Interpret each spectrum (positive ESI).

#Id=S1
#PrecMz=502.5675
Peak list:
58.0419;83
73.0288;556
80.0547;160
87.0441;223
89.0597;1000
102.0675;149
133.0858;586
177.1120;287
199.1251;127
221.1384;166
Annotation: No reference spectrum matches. Formula: undetermined. Small ions: 89.0597 C4H9O2+, 87.0441 C4H7O2+, 73.0288 C3H5O2+. Often a marker: 89.0597 (polyethylene glycol unit); isomers are possible. The spectrum may be mixed. It comes off at 10.3 min. Collision energy 30.

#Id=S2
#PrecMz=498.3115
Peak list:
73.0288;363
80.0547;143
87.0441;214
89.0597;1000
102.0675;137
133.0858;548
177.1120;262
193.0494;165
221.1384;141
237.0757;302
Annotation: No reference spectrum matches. Formula: undetermined. Small ions: 89.0597 C4H9O2+, 87.0441 C4H7O2+, 73.0288 C3H5O2+. Often a marker: 89.0597 (polyethylene glycol unit); isomers are possible. The spectrum may be mixed. It comes off at 10.3 min. Collision energy 30.

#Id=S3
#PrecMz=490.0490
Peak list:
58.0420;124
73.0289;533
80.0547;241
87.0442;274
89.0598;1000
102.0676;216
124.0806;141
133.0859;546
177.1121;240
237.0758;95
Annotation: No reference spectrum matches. Formula: undetermined. Small ions: 89.0598 C4H9O2+, 87.0442 C4H7O2+, 73.0289 C3H5O2+. Often a marker: 89.0598 (polyethylene glycol unit); isomers are possible. The spectrum may be mixed. It comes off at 10.3 min. Collision energy 30.

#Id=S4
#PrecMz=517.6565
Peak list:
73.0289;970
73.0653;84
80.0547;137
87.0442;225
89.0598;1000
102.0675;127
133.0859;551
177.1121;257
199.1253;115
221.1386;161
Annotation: Likely multiply charged ion. Another ion of the same compound would help confirm this. Estimated probability 0.90. The spectrum may be mixed. It comes off at 10.3 min. Collision energy 30.

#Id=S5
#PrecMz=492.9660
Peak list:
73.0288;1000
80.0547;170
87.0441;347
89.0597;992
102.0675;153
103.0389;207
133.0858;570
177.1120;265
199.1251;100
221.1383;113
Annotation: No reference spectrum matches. Formula: undetermined. Small ions: 89.0597 C4H9O2+, 87.0441 C4H7O2+, 73.0288 C3H5O2+. Often a marker: 89.0597 (polyethylene glycol unit); isomers are possible. The spectrum may be mixed. It comes off at 10.3 min. Collision energy 30.

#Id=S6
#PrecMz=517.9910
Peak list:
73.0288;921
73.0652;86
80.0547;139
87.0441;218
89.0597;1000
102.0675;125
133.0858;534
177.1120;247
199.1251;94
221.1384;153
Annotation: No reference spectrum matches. Formula: undetermined. Small ions: 89.0597 C4H9O2+, 87.0441 C4H7O2+, 73.0288 C3H5O2+. Often a marker: 89.0597 (polyethylene glycol unit); isomers are possible. The spectrum may be mixed. It comes off at 10.3 min. Collision energy 30.

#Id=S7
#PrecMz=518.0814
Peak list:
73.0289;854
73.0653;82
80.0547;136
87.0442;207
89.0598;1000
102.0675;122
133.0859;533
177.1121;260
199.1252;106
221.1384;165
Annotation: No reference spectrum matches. Candidate ion formulas, none certain: C16H26NO14P2+ 0.33. Small ions: 89.0598 C4H9O2+, 87.0442 C4H7O2+, 73.0289 C3H5O2+. Often a marker: 89.0598 (polyethylene glycol unit); isomers are possible. The spectrum may be mixed. It comes off at 10.3 min. Collision energy 30.

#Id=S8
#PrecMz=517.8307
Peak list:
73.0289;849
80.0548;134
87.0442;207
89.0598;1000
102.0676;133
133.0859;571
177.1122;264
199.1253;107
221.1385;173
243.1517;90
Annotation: Likely multiply charged ion. Another ion of the same compound would help confirm this. Estimated probability 0.90. The spectrum may be mixed. It comes off at 10.4 min. Collision energy 30.

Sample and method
Acquired on: Thermo Scientific Q Exactive Plus
Accession: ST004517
